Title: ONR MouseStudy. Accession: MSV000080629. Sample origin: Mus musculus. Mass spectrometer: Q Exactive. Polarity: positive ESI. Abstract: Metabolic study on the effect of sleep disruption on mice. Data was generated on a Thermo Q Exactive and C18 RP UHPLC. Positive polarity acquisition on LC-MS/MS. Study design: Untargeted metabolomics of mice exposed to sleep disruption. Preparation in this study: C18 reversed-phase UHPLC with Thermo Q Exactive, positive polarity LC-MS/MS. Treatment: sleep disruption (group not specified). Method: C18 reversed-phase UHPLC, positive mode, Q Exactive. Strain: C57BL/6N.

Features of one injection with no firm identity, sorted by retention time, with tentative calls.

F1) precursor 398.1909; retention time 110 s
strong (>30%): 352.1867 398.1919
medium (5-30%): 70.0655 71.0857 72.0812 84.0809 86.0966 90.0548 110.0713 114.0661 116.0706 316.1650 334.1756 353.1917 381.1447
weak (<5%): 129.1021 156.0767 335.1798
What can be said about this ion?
Tentative composition C18H28N3O7+. Estimated probability 0.72.

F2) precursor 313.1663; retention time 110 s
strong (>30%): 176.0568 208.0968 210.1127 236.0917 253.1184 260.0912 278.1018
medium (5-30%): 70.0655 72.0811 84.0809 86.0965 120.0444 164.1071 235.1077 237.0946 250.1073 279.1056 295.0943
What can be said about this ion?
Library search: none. No confident formula. Small ions: 86.0965 C5H12N+, 84.0809 C5H10N+, 70.0655 C4H8N+.

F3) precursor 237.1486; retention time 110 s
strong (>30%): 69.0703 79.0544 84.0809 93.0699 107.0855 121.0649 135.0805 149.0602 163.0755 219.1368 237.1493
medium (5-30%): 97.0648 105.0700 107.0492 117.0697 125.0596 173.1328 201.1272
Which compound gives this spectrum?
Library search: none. No confident formula. Mass differences fit 2 H2O to 201.1272, CH2O2 + H2O to 173.1328. Small ions: 107.0855 C8H11+, 93.0699 C7H9+, 84.0809 C5H10N+.

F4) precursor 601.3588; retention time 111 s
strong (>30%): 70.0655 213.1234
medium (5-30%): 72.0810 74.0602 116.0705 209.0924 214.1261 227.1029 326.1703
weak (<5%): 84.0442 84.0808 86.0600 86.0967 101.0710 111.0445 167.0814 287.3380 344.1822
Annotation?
Tentative composition C27H49N6O9+. Estimated probability 0.88.

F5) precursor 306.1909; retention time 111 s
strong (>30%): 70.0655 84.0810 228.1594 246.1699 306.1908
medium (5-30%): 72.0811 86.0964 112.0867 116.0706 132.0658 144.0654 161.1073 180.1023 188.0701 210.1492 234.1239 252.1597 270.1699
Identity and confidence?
Likely formula C14H27NO6 ([M+H]+, ion C14H28NO6+). Estimated probability 0.87.

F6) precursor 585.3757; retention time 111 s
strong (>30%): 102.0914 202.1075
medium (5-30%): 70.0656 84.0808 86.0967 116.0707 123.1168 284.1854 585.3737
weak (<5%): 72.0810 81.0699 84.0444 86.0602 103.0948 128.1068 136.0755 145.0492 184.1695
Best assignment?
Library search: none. No confident formula. Small ions: 123.1168 C9H15+, 84.0808 C5H10N+, 70.0656 C4H8N+.

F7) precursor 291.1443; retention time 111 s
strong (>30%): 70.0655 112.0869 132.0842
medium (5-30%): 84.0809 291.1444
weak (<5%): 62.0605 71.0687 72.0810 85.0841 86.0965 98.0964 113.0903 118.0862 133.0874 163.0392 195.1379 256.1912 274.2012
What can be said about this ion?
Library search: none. No confident formula. Small ions: 84.0809 C5H10N+, 70.0655 C4H8N+.

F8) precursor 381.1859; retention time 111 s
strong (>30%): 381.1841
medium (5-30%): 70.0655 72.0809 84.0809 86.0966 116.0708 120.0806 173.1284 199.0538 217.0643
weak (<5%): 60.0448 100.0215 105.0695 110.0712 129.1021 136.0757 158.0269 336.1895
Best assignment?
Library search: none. No confident formula. Small ions: 86.0966 C5H12N+, 84.0809 C5H10N+, 70.0655 C4H8N+.

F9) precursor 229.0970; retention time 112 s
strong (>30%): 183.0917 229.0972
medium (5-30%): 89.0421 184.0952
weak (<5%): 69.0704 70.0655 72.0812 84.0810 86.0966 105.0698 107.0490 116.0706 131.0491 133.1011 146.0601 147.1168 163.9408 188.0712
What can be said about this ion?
Tentative composition C13H13N2O2+. Estimated probability 0.76.
Chance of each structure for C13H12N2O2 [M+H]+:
  CC1=NC(C(=O)O)Cc2c1[nH]c1ccccc21 0.32
  other 0.68

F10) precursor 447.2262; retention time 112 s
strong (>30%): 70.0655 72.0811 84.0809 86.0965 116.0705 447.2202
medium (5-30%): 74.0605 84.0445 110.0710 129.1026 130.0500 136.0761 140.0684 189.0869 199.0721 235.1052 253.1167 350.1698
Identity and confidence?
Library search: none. No confident formula. Small ions: 86.0965 C5H12N+, 72.0811 C4H10N+, 70.0655 C4H8N+.

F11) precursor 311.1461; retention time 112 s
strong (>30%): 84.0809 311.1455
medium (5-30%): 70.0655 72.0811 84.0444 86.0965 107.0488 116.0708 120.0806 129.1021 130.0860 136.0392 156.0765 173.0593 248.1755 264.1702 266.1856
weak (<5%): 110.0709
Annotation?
Tentative composition C12H19N6O4+. The call may need more than this one scan. Estimated probability 0.69.
Chance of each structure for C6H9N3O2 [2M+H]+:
  histidine, NC(Cc1c[nH]cn1)C(=O)O 0.30
  other 0.70

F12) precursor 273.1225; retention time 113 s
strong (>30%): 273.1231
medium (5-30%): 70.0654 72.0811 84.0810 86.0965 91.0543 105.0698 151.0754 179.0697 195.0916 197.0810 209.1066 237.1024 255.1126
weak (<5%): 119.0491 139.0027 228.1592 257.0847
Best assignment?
Likely formula C15H16N2O3 ([M+H]+, ion C15H17N2O3+). Estimated probability 0.90.
Chance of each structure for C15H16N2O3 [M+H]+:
  4-(9H-Pyrido[3,4-b]indol-1-yl)-1,2,4-butanetriol, OCC(O)CC(O)c1nccc2c1[nH]c1ccccc12 0.13
  OCC(O)C(O)Cc1nccc2c1[nH]c1ccccc12 (in silico) 0.05
  other 0.82

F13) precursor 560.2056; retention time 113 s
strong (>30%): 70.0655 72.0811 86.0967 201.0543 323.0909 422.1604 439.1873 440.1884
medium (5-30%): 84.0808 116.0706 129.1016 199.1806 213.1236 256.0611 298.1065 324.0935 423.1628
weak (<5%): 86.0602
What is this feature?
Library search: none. No confident formula. Small ions: 86.0967 C5H12N+, 72.0811 C4H10N+, 70.0655 C4H8N+.

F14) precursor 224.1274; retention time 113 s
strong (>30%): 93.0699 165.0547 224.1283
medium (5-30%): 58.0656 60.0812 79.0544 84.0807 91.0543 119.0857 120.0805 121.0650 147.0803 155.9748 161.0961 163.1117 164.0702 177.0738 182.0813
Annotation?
Tentative composition C12H18NO3+. Estimated probability 0.88.

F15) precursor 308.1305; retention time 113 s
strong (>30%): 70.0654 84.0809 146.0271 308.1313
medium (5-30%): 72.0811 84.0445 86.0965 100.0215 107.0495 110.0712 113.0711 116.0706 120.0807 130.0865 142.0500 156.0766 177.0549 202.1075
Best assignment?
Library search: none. Formula candidates: C16H22NO3S+, score 0.26. Small ions: 86.0965 C5H12N+, 84.0809 C5H10N+, 70.0654 C4H8N+.

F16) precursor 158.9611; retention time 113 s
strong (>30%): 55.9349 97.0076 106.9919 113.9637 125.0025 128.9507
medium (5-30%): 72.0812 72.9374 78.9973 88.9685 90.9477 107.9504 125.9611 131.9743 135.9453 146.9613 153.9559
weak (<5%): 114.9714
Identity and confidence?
Likely inorganic or metal-containing ion. Estimated probability 0.80.

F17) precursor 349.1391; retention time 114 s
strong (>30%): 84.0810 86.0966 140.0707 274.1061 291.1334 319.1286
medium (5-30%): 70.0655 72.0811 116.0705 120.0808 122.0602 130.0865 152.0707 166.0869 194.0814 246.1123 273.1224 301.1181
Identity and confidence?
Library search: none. Formula candidates: C17H21N2O6+, score 0.44. Mass differences fit CH2O to 319.1286, C2H5NO2 to 274.1061. Small ions: 86.0966 C5H12N+, 84.0810 C5H10N+, 70.0655 C4H8N+.

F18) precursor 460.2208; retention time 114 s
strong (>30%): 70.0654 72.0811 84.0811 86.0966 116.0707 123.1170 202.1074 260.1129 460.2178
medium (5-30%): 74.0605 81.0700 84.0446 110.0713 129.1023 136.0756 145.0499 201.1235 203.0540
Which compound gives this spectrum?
Tentative composition C25H31N3NaO4+. A better scan would help confirm this. Estimated probability 0.82.
Chance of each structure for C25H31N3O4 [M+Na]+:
  Dicoumaroyl Spermidine, O=C(C=Cc1ccc(O)cc1)NCCCCNCCCNC(=O)C=Cc1ccc(O)cc1 0.10
  O=C1CC(c2ccc(O)cc2)NCCCN(C(=O)C=Cc2ccc(O)cc2)CCCCN1 0.09
  Lunarine, O=C1CCC23C=CC(=O)NCCCCNCCCNC(=O)C=Cc4ccc(c2c4)OC3C1 0.06
  other 0.75

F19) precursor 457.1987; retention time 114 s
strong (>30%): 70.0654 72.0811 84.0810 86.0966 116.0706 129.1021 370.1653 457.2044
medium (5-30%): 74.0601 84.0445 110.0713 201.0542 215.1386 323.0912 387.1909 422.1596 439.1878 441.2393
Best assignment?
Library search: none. Formula candidates: C24H29N2O7+, score 0.15. Mass differences fit H2O to 439.1878. Small ions: 86.0966 C5H12N+, 72.0811 C4H10N+, 70.0654 C4H8N+.

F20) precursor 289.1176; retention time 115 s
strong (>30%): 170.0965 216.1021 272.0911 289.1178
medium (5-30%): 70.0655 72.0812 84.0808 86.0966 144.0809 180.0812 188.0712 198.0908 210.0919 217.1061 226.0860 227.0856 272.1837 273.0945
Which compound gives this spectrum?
Tentatively O=C(O)CCC1NC(C(=O)O)Cc2c1[nH]c1ccccc21 (C15H16N2O4, [M+H]+). Likely class: Harmala alkaloids. Estimated probability 0.54.
Chance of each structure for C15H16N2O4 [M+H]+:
  O=C(O)CCC1NC(C(=O)O)Cc2c1[nH]c1ccccc21 0.54
  O=C(O)CCC1(C(=O)O)NCCc2c1[nH]c1ccccc21 0.04
  other 0.42

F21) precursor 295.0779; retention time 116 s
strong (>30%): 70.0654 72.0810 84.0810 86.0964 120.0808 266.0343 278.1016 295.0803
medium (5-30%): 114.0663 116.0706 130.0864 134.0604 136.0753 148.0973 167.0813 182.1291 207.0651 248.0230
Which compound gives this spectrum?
Likely formula C10H18N2O4S2 ([M+H]+, ion C10H19N2O4S2+). A better scan would help confirm this. Estimated probability 0.75.
Chance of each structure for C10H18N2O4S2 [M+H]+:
  CCC(C)C1=NC(C(=O)NCCS(=O)(=O)O)CS1 0.34
  other 0.66

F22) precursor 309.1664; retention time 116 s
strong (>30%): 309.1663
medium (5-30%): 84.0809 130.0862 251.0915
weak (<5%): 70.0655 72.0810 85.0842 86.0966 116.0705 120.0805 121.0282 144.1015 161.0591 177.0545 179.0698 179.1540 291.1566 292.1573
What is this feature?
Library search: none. No confident formula. Mass differences fit H2O to 291.1566. Small ions: 86.0966 C5H12N+, 84.0809 C5H10N+, 70.0655 C4H8N+.

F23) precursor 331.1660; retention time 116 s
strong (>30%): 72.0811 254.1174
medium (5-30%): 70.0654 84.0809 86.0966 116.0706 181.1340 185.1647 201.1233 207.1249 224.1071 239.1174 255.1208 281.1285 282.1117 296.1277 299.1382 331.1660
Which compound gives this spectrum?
Likely formula C18H22N2O4 ([M+H]+, ion C18H23N2O4+). A better scan would help confirm this. Estimated probability 0.74.

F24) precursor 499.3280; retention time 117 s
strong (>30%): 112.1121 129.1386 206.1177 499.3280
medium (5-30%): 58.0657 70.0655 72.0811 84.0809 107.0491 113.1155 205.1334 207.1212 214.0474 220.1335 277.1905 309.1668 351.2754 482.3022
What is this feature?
Tentatively O=C(CCc1ccccc1O)NCCCNCCCCNCCCNC(=O)CCc1ccccc1O or a related isomer (C28H42N4O4, [M+H]+). Likely class: Phenols. Estimated probability 0.51.
Chance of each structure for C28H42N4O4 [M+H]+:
  O=C(CCc1ccccc1O)NCCCNCCCCNCCCNC(=O)CCc1ccccc1O 0.17
  NCCCNCCCCN(CCCNC(=O)CCc1ccc(O)cc1)C(=O)CCc1ccc(O)cc1 (in silico) 0.07
  O=C(CCc1ccc(O)cc1)NCCCNCCCCNCCCNC(=O)CCc1ccc(O)cc1 0.04
  other 0.72

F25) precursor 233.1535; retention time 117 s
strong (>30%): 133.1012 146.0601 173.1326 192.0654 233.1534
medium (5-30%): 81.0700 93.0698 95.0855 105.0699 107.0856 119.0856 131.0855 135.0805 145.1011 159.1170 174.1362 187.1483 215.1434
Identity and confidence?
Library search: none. No confident formula. Mass differences fit H2O to 215.1434, CH2O2 to 187.1483, C2H4O2 to 173.1326. Small ions: 173.1326 C13H17+, 145.1011 C11H13+, 133.1012 C10H13+.
